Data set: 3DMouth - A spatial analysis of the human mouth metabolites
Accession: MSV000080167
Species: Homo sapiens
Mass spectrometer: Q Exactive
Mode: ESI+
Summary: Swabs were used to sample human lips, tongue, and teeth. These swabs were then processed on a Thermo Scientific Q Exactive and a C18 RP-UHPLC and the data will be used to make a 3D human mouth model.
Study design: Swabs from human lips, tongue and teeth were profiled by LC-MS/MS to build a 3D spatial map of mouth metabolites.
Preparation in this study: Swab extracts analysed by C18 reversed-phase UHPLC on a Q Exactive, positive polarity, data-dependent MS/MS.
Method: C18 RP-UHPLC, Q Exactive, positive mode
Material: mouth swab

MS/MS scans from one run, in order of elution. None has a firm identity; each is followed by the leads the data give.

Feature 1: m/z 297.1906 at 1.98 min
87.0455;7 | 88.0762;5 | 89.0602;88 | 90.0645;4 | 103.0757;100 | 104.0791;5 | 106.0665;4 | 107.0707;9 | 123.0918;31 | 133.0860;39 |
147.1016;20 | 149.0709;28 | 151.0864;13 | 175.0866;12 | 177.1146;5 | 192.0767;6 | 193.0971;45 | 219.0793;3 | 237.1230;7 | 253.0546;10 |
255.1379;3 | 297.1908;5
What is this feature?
Likely formula C13H28O7 ([M+H]+, ion C13H29O7+). A better scan would help confirm this. Estimated probability 0.93.
Ranked candidates for C13H28O7 [M+H]+: hexaethylene glycol monomethyl ether, COCCOCCOCCOCCOCCOCCO: 0.47 | something else: 0.53
Assigned peaks: 89.0602 C4H9O2+ | 103.0757 C5H11O2+ | 107.0707 C4H11O3+ | 147.1016 C7H15O3+ | 297.1908 C13H29O7+ (precursor)

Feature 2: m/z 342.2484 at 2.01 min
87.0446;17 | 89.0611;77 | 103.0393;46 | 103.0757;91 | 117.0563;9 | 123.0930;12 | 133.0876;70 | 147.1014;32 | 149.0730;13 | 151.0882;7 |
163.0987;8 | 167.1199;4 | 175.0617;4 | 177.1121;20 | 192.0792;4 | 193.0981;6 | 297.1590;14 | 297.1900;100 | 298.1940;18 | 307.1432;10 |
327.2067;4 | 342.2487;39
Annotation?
Likely formula C15H32O7 ([M+NH4]+, ion C15H36NO7+). A better scan would help confirm this. Estimated probability 0.75.
Assigned peaks: 87.0446 C4H7O2+ | 103.0393 C4H7O3+ | 103.0757 C5H11O2+ | 147.1014 C7H15O3+ | 177.1121 C8H17O4+ | 297.1900 C13H29O7+ | 342.2487 C15H36NO7+ (precursor)

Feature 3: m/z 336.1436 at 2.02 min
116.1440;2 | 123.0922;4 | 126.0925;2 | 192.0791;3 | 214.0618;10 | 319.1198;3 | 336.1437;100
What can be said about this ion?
Best ion formula, uncertain: C16H19N5NaO2+. A better scan would help confirm this. Estimated probability 0.68.
Assigned peaks: 123.0922 C7H11N2+ | 126.0925 C7H12NO+ | 192.0791 C12H11NNa+ | 214.0618 C11H8N3O2+ | 336.1437 C16H19N5NaO2+ (precursor)

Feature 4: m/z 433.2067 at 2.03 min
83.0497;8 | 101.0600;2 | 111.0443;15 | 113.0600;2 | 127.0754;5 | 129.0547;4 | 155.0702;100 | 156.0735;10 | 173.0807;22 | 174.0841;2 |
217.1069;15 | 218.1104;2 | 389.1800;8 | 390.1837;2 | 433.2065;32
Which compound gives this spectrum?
[M+H]+ of C20H32O10; best candidate, uncertain: 1,4,7,14,17,20-hexaoxacyclohexacosane-8,13,21,26-tetrone, O=C1CCCCC(=O)OCCOCCOC(=O)CCCCC(=O)OCCOCCO1. Likely class: Carboxylic acids and derivatives. Estimated probability 0.67.
Ranked candidates for C20H32O10 [M+H]+: 1,4,7,14,17,20-hexaoxacyclohexacosane-8,13,21,26-tetrone, O=C1CCCCC(=O)OCCOCCOC(=O)CCCCC(=O)OCCOCCO1: 0.67 | something else: 0.33
Assigned peaks: 83.0497 C5H7O+ | 111.0443 C6H7O2+ | 127.0754 C7H11O2+ | 129.0547 C6H9O3+ | 217.1069 C10H17O5+ | 389.1800 C18H29O9+ | 433.2065 C20H33O10+ (precursor)

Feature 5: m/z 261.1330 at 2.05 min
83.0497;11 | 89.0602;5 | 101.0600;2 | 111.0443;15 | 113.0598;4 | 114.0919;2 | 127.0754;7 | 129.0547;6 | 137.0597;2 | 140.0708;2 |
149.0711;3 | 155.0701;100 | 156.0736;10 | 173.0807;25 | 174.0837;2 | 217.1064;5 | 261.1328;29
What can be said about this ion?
Probably not a sample metabolite as such: magnesium adduct ion, MgC12H19N3O2+. Estimated probability 0.65.

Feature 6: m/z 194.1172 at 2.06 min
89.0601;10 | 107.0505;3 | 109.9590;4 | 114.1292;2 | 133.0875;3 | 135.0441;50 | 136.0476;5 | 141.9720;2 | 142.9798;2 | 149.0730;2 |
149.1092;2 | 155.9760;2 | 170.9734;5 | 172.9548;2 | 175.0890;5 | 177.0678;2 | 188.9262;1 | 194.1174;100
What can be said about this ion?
Ion formula C11H16NO2+; adduct and structure open. A better scan would help confirm this. Estimated probability 0.97.
Assigned peaks: 135.0441 C8H7O2+ | 194.1174 C11H16NO2+ (precursor)

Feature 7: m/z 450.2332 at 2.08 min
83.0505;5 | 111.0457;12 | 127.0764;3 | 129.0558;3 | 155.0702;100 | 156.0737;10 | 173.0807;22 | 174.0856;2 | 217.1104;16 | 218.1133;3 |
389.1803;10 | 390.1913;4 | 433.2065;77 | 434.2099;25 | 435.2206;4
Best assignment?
Likely 1,4,7,14,17,20-hexaoxacyclohexacosane-8,13,21,26-tetrone, O=C1CCCCC(=O)OCCOCCOC(=O)CCCCC(=O)OCCOCCO1 (C20H32O10, [M+NH4]+). Likely class: Carboxylic acids and derivatives. Estimated probability 0.74.
Ranked candidates for C20H32O10 [M+NH4]+: 1,4,7,14,17,20-hexaoxacyclohexacosane-8,13,21,26-tetrone, O=C1CCCCC(=O)OCCOCCOC(=O)CCCCC(=O)OCCOCCO1: 0.74 | something else: 0.26
Assigned peaks: 217.1104 C13H15NO2+• | 389.1803 C18H29O9+ | 433.2065 C20H33O10+

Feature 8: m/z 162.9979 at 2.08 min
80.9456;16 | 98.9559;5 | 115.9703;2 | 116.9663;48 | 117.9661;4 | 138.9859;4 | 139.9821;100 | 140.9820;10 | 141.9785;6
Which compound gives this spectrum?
Reads as inorganic or metal-containing ion. Estimated probability 0.80.

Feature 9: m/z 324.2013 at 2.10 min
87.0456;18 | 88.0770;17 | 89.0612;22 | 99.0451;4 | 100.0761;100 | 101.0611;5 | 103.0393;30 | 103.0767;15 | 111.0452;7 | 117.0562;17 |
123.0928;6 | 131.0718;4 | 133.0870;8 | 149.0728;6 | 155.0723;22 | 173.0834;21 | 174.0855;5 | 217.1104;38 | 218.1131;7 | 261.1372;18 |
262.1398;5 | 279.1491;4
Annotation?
Ion formula C14H30NO7+; adduct and structure open. A better scan would help confirm this. Estimated probability 0.96.
Assigned peaks: 99.0451 C5H7O2+ | 103.0393 C4H7O3+ | 111.0452 C6H7O2+

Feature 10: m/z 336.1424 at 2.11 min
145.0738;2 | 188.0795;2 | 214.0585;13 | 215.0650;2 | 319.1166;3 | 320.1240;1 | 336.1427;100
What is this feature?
Likely formula C16H19N5O2 ([M+Na]+, ion C16H19N5NaO2+). Estimated probability 0.82.
Assigned peaks: 145.0738 C7H10N2Na+ | 188.0795 C8H11N3NaO+ | 214.0585 C9H9N3NaO2+ | 319.1166 C16H16N4NaO2+ | 336.1427 C16H19N5NaO2+ (precursor)

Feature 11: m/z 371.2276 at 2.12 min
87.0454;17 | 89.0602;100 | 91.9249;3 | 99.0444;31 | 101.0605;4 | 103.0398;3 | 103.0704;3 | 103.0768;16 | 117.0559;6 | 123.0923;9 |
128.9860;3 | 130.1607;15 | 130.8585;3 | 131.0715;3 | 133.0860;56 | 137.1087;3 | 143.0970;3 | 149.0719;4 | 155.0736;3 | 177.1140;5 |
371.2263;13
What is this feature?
[M+H]+ of C16H34O9; a weak lead is Octaethylene glycol, OCCOCCOCCOCCOCCOCCOCCOCCO or something close to it. Another ion of the same compound would help confirm this. Estimated probability 0.51.
Assigned peaks: 89.0602 C4H9O2+ | 99.0444 C5H7O2+ | 371.2263 C16H35O9+ (precursor)

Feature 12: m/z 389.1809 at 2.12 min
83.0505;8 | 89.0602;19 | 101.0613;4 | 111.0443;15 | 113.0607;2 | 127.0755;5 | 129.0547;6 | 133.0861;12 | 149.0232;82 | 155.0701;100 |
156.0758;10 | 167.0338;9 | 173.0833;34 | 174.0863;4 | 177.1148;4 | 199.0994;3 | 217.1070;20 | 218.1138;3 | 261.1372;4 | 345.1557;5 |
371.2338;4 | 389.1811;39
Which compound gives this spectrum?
[M+H]+ of C18H28O9; best candidate, uncertain: 1,4,7,14,17-pentaoxacyclotricosane-8,13,18,23-tetrone, O=C1CCCCC(=O)OCCOC(=O)CCCCC(=O)OCCOCCO1. Estimated probability 0.64.
Ranked candidates for C18H28O9 [M+H]+: 1,4,7,14,17-pentaoxacyclotricosane-8,13,18,23-tetrone, O=C1CCCCC(=O)OCCOC(=O)CCCCC(=O)OCCOCCO1: 0.64 | something else: 0.36
Assigned peaks: 89.0602 C4H9O2+ | 111.0443 C6H7O2+ | 127.0755 C7H11O2+ | 129.0547 C6H9O3+ | 149.0232 C8H5O3+ | 167.0338 C8H7O4+ | 217.1070 C10H17O5+ | 345.1557 C16H25O8+ | 389.1811 C18H29O9+ (precursor)

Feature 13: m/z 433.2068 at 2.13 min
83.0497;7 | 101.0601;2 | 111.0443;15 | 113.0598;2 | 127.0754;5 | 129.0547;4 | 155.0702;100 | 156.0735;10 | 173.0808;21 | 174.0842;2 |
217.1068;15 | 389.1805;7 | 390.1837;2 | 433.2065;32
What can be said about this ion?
[M+H]+ of C20H32O10; best candidate, uncertain: 1,4,7,14,17,20-hexaoxacyclohexacosane-8,13,21,26-tetrone, O=C1CCCCC(=O)OCCOCCOC(=O)CCCCC(=O)OCCOCCO1. Likely class: Carboxylic acids and derivatives. Estimated probability 0.67.
Ranked candidates for C20H32O10 [M+H]+: 1,4,7,14,17,20-hexaoxacyclohexacosane-8,13,21,26-tetrone, O=C1CCCCC(=O)OCCOCCOC(=O)CCCCC(=O)OCCOCCO1: 0.67 | something else: 0.33
Assigned peaks: 83.0497 C5H7O+ | 111.0443 C6H7O2+ | 127.0754 C7H11O2+ | 129.0547 C6H9O3+ | 217.1068 C10H17O5+ | 389.1805 C18H29O9+ | 433.2065 C20H33O10+ (precursor)

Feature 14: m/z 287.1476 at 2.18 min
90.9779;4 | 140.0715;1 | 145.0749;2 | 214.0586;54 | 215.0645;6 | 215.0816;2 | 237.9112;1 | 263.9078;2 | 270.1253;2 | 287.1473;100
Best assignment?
Best ion formula, uncertain: C13H20N4NaO2+. Another ion of the same compound would help confirm this. Estimated probability 0.77.
Assigned peaks: 214.0586 C9H9N3NaO2+ | 287.1473 C13H20N4NaO2+ (precursor)

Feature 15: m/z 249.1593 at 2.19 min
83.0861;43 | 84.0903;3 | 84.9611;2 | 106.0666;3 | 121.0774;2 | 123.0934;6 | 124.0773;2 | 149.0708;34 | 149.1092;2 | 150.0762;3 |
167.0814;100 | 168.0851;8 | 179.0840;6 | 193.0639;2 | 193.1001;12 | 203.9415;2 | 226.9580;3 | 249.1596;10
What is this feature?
Best ion formula, uncertain: C14H21N2O2+. Another ion of the same compound would help confirm this. Estimated probability 0.81.
Assigned peaks: 83.0861 C6H11+ | 149.0708 C8H9N2O+ | 167.0814 C8H11N2O2+ | 249.1596 C14H21N2O2+ (precursor)

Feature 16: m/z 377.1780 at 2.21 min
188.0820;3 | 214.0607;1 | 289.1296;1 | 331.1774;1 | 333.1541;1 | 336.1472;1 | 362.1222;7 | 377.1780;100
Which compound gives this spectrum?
Ion formula C15H30NaO9+; adduct and structure open. Another ion of the same compound would help confirm this.

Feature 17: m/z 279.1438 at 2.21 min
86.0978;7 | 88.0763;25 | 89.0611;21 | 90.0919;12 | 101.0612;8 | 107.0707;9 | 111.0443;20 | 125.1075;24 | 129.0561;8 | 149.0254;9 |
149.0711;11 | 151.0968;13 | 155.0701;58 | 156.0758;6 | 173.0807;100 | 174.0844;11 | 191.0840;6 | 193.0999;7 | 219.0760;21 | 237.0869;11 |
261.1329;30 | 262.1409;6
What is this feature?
Likely formula C13H18N4O3 ([M+H]+, ion C13H19N4O3+). A better scan would help confirm this. Estimated probability 0.78.
Assigned peaks: 88.0763 C4H10NO+ | 90.0919 C4H12NO+ | 107.0707 C4H11O3+ | 111.0443 C6H7O2+ | 125.1075 C7H13N2+ | 149.0711 C8H9N2O+ | 219.0760 C11H11N2O3+

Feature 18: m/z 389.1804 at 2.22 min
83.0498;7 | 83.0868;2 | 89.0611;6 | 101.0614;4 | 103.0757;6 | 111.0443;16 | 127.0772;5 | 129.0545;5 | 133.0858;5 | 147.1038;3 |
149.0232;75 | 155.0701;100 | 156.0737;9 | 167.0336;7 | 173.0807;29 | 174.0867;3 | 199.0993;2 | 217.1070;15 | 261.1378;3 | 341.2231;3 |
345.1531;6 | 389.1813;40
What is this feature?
[M+H]+ of C18H28O9; best candidate, uncertain: 1,4,7,14,17-pentaoxacyclotricosane-8,13,18,23-tetrone, O=C1CCCCC(=O)OCCOC(=O)CCCCC(=O)OCCOCCO1. Estimated probability 0.65.
Ranked candidates for C18H28O9 [M+H]+: 1,4,7,14,17-pentaoxacyclotricosane-8,13,18,23-tetrone, O=C1CCCCC(=O)OCCOC(=O)CCCCC(=O)OCCOCCO1: 0.65 | something else: 0.35
Assigned peaks: 83.0498 C5H7O+ | 103.0757 C5H11O2+ | 111.0443 C6H7O2+ | 129.0545 C6H9O3+ | 149.0232 C8H5O3+ | 167.0336 C8H7O4+ | 217.1070 C10H17O5+ | 389.1813 C18H29O9+ (precursor)

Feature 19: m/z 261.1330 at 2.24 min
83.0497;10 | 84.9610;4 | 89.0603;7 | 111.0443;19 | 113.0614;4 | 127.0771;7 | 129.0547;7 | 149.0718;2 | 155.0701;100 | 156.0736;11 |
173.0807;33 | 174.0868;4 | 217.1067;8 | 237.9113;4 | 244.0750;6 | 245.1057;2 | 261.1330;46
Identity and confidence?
Probably not a sample metabolite as such: magnesium adduct ion, MgC12H19N3O2+. Estimated probability 0.65.

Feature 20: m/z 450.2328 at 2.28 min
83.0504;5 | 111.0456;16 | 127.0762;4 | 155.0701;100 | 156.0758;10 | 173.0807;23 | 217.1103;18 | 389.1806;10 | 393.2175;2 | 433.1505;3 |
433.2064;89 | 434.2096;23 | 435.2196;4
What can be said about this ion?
Likely 1,4,7,14,17,20-hexaoxacyclohexacosane-8,13,21,26-tetrone, O=C1CCCCC(=O)OCCOCCOC(=O)CCCCC(=O)OCCOCCO1 (C20H32O10, [M+NH4]+). Likely class: Carboxylic acids and derivatives. Estimated probability 0.74.
Ranked candidates for C20H32O10 [M+NH4]+: 1,4,7,14,17,20-hexaoxacyclohexacosane-8,13,21,26-tetrone, O=C1CCCCC(=O)OCCOCCOC(=O)CCCCC(=O)OCCOCCO1: 0.74 | something else: 0.26
Assigned peaks: 217.1103 C13H15NO2+• | 389.1806 C18H29O9+ | 433.2064 C20H33O10+

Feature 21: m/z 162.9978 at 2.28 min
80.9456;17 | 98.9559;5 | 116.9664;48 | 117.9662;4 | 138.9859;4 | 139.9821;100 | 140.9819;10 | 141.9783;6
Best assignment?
Reads as inorganic or metal-containing ion. Estimated probability 0.80.

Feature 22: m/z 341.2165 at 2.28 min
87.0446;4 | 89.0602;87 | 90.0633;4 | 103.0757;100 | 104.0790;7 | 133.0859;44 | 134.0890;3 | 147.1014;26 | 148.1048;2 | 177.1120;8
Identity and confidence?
[M+H]+ of C15H32O8; a weak lead is COCCOCCOCCOCCOCCOCCOCCO or something close to it. Likely class: Organooxygen compounds. Estimated probability 0.52.
Ranked candidates for C15H32O8 [M+H]+: COCCOCCOCCOCCOCCOCCOCCO: 0.41 | something else: 0.59
Assigned peaks: 89.0602 C4H9O2+ | 103.0757 C5H11O2+ | 147.1014 C7H15O3+ | 177.1120 C8H17O4+
